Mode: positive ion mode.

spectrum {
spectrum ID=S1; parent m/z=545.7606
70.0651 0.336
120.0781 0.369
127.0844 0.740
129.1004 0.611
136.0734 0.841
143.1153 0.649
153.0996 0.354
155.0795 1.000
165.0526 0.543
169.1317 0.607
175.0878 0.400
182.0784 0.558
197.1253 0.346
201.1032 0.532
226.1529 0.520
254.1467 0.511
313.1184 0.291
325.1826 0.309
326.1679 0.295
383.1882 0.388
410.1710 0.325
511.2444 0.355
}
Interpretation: Low-mass fragments fit 70.0651 C4H8N+. Often a marker: 70.0651 (proline immonium); isomers are possible. RT = 198 s

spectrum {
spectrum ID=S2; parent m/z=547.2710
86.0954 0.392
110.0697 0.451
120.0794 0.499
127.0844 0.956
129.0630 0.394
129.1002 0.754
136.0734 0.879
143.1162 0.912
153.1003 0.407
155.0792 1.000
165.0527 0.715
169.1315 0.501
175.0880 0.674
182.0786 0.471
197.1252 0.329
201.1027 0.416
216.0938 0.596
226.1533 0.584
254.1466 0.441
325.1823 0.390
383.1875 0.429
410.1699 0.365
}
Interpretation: Low-mass fragments fit 86.0954 C5H12N+. Often a marker: 86.0954 (leucine or isoleucine immonium); isomers are possible. RT = 197 s

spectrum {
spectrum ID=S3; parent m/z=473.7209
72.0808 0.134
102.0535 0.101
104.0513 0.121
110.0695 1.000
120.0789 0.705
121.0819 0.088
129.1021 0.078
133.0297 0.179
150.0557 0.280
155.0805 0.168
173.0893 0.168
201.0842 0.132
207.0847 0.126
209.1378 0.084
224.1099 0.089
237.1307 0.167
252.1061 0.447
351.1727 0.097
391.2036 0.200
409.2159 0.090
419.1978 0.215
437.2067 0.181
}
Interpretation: Low-mass fragments fit 102.0535 C4H8NO2+, 72.0808 C4H10N+. RT = 196 s

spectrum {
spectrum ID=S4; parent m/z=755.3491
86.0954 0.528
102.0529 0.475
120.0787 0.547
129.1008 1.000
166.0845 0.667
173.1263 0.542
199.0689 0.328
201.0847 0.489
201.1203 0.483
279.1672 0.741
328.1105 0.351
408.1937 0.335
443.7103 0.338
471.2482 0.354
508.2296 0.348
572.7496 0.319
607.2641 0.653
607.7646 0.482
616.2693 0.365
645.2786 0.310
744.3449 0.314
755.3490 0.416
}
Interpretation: Low-mass fragments fit 102.0529 C4H8NO2+, 86.0954 C5H12N+. Often a marker: 86.0954 (leucine or isoleucine immonium); isomers are possible. RT = 204 s

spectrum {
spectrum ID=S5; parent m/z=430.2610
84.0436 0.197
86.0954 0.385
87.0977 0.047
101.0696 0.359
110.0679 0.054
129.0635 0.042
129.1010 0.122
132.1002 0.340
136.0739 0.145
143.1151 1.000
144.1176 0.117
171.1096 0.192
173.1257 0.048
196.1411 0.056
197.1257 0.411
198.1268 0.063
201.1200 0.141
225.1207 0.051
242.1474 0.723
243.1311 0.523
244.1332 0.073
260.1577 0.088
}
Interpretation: Low-mass fragments fit 101.0696 C4H9N2O+, 86.0954 C5H12N+, 84.0436 C4H6NO+. Often a marker: 86.0954 (leucine or isoleucine immonium), 84.0436 (glutamate or glutamine fragment); isomers are possible. RT = 196 s

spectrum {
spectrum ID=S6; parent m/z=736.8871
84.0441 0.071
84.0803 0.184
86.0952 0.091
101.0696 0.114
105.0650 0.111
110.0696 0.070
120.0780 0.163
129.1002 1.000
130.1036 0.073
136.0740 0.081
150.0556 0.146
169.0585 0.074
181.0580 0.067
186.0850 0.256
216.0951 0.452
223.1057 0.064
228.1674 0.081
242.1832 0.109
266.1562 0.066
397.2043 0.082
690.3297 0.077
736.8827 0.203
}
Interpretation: Low-mass fragments fit 101.0696 C4H9N2O+, 86.0952 C5H12N+, 84.0803 C5H10N+, 84.0441 C4H6NO+. Often a marker: 84.0803 (lysine or pipecolate immonium); isomers are possible. RT = 199 s

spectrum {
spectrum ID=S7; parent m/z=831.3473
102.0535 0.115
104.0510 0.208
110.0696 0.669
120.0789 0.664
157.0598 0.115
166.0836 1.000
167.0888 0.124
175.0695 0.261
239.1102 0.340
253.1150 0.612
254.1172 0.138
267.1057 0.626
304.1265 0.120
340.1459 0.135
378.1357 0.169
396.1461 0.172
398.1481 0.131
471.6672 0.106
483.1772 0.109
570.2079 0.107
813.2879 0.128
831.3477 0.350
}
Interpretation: Low-mass fragments fit 102.0535 C4H8NO2+. RT = 200 s

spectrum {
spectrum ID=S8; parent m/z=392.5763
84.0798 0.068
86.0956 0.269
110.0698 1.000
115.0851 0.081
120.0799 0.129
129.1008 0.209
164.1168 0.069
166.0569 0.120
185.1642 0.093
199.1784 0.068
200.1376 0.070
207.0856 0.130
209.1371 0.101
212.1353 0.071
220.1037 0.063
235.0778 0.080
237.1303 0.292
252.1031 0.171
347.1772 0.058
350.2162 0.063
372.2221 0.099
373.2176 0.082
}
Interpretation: Low-mass fragments fit 115.0851 C5H11N2O+, 86.0956 C5H12N+, 84.0798 C5H10N+. Often a marker: 86.0956 (leucine or isoleucine immonium); isomers are possible. RT = 209 s

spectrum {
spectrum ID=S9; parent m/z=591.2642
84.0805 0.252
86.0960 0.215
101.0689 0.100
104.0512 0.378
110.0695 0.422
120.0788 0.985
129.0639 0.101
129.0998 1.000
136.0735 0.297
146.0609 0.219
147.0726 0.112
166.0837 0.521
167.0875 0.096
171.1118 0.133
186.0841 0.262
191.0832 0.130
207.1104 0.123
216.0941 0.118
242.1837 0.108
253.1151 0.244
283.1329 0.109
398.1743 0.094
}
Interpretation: Low-mass fragments fit 101.0689 C4H9N2O+, 86.0960 C5H12N+, 84.0805 C5H10N+. Often a marker: 86.0960 (leucine or isoleucine immonium), 84.0805 (lysine or pipecolate immonium); isomers are possible. RT = 205 s

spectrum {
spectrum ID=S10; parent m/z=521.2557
84.0798 0.156 = C5H10N+
120.0791 0.287
129.1004 0.766
130.0639 0.115 = C9H8N+
132.0782 0.099
136.0735 0.403
138.0896 0.188 = C8H12NO+
155.1151 0.154
159.0895 1.000 = C10H11N2+
160.0920 0.108
166.0838 0.119 = C9H12NO2+
170.0576 0.173 = C11H8NO+
182.1267 0.429 = C9H16N3O+
183.1103 0.648 = C9H15N2O2+
186.1208 0.296 = C8H16N3O2+
187.0836 0.110 = C11H11N2O+
200.1369 0.449 = C9H18N3O2+
210.1206 0.202 = C10H16N3O2+
283.1359 0.239
294.1786 0.101 = C15H24N3O3+
322.1504 0.134 = C16H22N2O5+•
465.2397 0.104 = C23H35N3O7+•
}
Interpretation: Tentative composition C25H37N4O8+. A better scan would help confirm this. (p = 0.71). RT = 204 s.
Structure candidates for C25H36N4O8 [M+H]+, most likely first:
6% CCC(C)C(NC(=O)C(CCC(=O)O)NC(=O)C1CCCN1C(=O)C(N)Cc1ccc(O)cc1)C(=O)O (in silico)
5% CC(C)CC(NC(=O)C(CCC(=O)O)NC(=O)C1CCCN1C(=O)C(N)Cc1ccc(O)cc1)C(=O)O (in silico)
89% none of these

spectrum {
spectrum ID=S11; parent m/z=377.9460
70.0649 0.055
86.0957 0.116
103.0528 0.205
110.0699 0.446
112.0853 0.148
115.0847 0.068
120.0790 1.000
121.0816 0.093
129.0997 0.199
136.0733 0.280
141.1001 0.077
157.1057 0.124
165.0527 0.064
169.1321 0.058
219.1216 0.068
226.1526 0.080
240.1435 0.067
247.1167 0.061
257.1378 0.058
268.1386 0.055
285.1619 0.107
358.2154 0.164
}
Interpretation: Low-mass fragments fit 115.0847 C5H11N2O+, 103.0528 C8H7+, 86.0957 C5H12N+, 70.0649 C4H8N+. RT = 206 s

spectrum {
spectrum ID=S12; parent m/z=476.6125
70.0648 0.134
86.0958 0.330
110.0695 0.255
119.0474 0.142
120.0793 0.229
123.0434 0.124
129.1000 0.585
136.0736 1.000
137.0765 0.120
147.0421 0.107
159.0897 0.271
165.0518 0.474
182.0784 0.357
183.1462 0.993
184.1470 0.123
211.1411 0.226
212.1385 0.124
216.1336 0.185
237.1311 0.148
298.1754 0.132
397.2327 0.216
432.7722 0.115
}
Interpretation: Low-mass fragments fit 159.0897 C10H11N2+, 86.0958 C5H12N+, 70.0648 C4H8N+. Often a marker: 159.0897 (tryptophan immonium), 86.0958 (leucine or isoleucine immonium); isomers are possible. RT = 205 s

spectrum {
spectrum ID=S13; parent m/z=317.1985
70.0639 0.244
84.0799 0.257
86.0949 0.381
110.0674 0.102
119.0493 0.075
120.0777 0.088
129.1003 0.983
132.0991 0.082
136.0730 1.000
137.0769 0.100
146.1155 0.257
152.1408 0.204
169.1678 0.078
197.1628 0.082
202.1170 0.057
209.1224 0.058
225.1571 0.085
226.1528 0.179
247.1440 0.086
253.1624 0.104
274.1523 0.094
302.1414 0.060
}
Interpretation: Low-mass fragments fit 169.1678 C10H21N2+, 86.0949 C5H12N+, 84.0799 C5H10N+, 70.0639 C4H8N+. Often a marker: 86.0949 (leucine or isoleucine immonium), 84.0799 (lysine or pipecolate immonium), 70.0639 (proline immonium); isomers are possible. RT = 197 s

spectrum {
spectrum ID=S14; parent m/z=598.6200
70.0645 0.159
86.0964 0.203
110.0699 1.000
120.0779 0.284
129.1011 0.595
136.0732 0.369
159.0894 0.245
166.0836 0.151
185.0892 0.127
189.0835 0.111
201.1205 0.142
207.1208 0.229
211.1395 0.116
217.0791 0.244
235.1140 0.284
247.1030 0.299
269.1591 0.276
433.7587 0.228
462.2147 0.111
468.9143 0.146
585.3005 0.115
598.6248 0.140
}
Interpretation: Low-mass fragments fit 86.0964 C5H12N+, 70.0645 C4H8N+. Often a marker: 86.0964 (leucine or isoleucine immonium), 70.0645 (proline immonium); isomers are possible. RT = 202 s

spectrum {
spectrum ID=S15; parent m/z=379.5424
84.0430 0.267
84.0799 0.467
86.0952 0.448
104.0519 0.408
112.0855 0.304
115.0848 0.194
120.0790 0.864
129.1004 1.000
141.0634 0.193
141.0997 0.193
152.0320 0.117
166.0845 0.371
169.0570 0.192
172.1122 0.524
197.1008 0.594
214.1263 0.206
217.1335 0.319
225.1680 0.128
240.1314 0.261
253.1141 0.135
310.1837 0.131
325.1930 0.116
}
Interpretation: Low-mass fragments fit 115.0848 C5H11N2O+, 86.0952 C5H12N+, 84.0799 C5H10N+. Often a marker: 86.0952 (leucine or isoleucine immonium), 84.0799 (lysine or pipecolate immonium); isomers are possible. RT = 195 s

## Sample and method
Species: Mus musculus
Mass spectrometer: impact
Sample: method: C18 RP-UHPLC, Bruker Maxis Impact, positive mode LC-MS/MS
Tags: GNPS, Metabolomics, mus musculus
Repository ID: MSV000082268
